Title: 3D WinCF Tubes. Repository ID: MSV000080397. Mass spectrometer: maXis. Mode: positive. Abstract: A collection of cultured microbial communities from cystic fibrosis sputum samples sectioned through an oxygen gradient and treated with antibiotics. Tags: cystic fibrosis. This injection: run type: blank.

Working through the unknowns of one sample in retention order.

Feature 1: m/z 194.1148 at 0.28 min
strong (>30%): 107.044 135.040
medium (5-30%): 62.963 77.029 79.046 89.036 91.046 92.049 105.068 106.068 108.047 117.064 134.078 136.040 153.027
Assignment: Not annotated.

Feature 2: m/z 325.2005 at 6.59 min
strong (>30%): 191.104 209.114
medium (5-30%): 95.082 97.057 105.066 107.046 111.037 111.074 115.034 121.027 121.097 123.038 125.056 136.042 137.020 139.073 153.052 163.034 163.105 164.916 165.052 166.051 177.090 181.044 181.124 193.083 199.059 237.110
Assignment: Ion formula probably C18H29O5+. This scan alone may not settle the call. Some main peaks are unassigned, so the spectrum may be mixed.

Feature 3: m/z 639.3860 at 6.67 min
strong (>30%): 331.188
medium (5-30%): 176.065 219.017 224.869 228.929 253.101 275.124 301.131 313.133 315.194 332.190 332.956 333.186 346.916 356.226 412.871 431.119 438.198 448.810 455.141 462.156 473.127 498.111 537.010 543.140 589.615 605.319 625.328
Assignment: Ion formula probably C36H56NaO8+. Some main peaks are unassigned, so the spectrum may be mixed.
